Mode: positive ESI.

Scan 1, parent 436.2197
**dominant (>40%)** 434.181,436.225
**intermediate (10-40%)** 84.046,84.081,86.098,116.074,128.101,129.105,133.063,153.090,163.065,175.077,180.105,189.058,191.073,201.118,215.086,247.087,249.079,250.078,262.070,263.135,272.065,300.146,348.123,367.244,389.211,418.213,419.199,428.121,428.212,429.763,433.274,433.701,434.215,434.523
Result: By mass alone: 84.081 C5H10N+, 84.046 C4H6NO+. Commonly read as 84.081 (lysine or pipecolate immonium), 84.046 (glutamate or glutamine fragment), though other structures fit. Retention 159 s.

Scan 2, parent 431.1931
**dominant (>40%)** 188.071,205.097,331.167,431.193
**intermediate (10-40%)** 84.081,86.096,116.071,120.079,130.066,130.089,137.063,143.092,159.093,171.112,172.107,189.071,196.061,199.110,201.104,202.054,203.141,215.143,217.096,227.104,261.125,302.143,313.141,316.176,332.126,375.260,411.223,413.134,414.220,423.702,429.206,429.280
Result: By mass alone: 130.066 C9H8N+, 116.071 C5H10NO2+, 86.096 C5H12N+, 84.081 C5H10N+. Commonly read as 86.096 (leucine or isoleucine immonium), 84.081 (lysine or pipecolate immonium), though other structures fit. Retention 153 s.

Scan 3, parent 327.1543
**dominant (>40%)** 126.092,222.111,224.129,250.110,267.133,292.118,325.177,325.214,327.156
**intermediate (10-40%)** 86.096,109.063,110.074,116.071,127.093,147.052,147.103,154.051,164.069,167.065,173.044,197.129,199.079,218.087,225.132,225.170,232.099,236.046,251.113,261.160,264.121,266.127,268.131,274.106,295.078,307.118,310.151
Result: The ion is C15H23N2O6+. This scan alone may not settle the call. Retention 152 s.
Peaks:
- 327.156 precursor
- 292.118 C15H18NO5+ loss of H2O + NH3
- 274.106 C15H16NO4+ loss of 2 H2O + NH3
- 267.133 C13H19N2O4+ loss of C2H4O2
- 264.121 C14H18NO4+ loss of CH5NO2
- 224.129 C12H18NO3+
- 222.111 C12H16NO3+
- 197.129 C10H17N2O2+
- 173.044 C7H9O5+
- 167.065 C4H11N2O5+
- 154.051 C7H8NO3+
- 126.092 C7H12NO+
- 116.071 C5H10NO2+
- 86.096 C5H12N+

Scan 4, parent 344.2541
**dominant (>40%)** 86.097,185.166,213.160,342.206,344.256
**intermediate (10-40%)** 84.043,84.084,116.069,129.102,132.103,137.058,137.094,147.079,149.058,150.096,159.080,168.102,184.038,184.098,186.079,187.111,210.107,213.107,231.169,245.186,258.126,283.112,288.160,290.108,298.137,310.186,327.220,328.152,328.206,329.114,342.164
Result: Best ion formula, uncertain: C17H34N3O4+. Retention 153 s.
Peaks:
- 344.256 precursor
- 245.186 C12H25N2O3+ loss of C5H9NO
- 231.169 C11H23N2O3+
- 213.160 C11H21N2O2+
- 187.111 C13H15O+
- 185.166 C10H21N2O+
- 184.098 C9H14NO3+
- 168.102 C9H14NO2+
- 159.080 C11H11O+
- 129.102 C6H13N2O+
- 86.097 C5H12N+
Structure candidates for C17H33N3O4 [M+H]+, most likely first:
- Leu-Val-Ile, CCC(C)C(NC(=O)C(NC(=O)C(N)CC(C)C)C(C)C)C(=O)O (6%)
- Ile-Val-Leu, CCC(C)C(N)C(=O)NC(C(=O)NC(CC(C)C)C(=O)O)C(C)C (5%)
- Val-Ile-Ile, CCC(C)C(NC(=O)C(NC(=O)C(N)C(C)C)C(C)CC)C(=O)O (4%)
- Ile-Val-Ile, CCC(C)C(N)C(=O)NC(C(=O)NC(C(=O)O)C(C)CC)C(C)C (3%)
- something else (82%)

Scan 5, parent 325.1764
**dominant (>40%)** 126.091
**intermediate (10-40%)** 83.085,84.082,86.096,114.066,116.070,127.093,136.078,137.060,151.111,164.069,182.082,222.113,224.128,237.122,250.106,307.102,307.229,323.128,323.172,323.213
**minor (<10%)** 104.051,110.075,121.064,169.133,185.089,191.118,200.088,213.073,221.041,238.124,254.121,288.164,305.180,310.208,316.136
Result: Best ion formula, uncertain: C16H25N2O5+. This scan alone may not settle the call. Retention 153 s.
Peaks:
- 250.106 C13H16NO4+ loss of C3H9NO
- 237.122 C12H17N2O3+ loss of C4H8O2
- 224.128 C12H18NO3+
- 222.113 C12H16NO3+
- 191.118 C11H15N2O+
- 182.082 C9H12NO3+
- 169.133 C9H17N2O+
- 151.111 C10H15O+
- 137.060 C8H9O2+
- 126.091 C7H12NO+
- 121.064 C8H9O+
- 116.070 C5H10NO2+
- 86.096 C5H12N+
- 84.082 C5H10N+
- 83.085 C6H11+

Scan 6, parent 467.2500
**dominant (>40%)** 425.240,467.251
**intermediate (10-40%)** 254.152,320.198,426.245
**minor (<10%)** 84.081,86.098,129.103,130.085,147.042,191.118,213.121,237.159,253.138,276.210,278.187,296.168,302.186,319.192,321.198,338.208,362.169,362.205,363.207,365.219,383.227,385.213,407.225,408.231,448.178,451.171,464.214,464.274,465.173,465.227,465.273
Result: Best ion formula, uncertain: C22H35N4O7+. The call may need more than this one scan. Retention 157 s.
Peaks:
- 467.251 precursor
- 425.240 C20H33N4O6+ loss of C2H2O
- 383.227 C18H31N4O5+ loss of C4H4O2
- 365.219 C18H29N4O4+
- 362.169 C18H24N3O5+
- 338.208 C17H28N3O4+
- 320.198 C17H26N3O3+
- 302.186 C17H24N3O2+
- 278.187 C15H24N3O2+
- 253.138 C9H21N2O6+
- 237.159 C13H21N2O2+
- 191.118 C11H15N2O+
- 130.085 C6H12NO2+
- 129.103 C6H13N2O+
- 84.081 C5H10N+

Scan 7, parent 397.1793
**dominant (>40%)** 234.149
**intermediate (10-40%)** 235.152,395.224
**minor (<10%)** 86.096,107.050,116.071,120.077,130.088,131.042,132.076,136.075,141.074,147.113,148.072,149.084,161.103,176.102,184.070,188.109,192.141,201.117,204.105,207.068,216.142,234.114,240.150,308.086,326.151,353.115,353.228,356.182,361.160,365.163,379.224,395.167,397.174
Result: Candidate ion formulas, none certain: C19H29N2O5S+ (score 0.13, explains 83%). Retention 155 s.

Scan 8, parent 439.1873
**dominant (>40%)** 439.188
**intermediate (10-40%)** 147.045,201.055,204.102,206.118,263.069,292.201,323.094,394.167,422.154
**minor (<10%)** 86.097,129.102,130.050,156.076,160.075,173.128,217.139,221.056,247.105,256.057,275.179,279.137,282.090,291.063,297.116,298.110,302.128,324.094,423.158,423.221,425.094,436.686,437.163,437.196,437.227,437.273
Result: Mass differences fit CH3NO to 394.167. By mass alone: 130.050 C5H8NO3+, 86.097 C5H12N+. Commonly read as 86.097 (leucine or isoleucine immonium), though other structures fit. Retention 155 s.

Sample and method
Organism: Mus musculus
Mass spectrometer: maXis
Treatment: Streptococcus with PIC
Material: cecum
Project: CalTech murine model autism study
MassIVE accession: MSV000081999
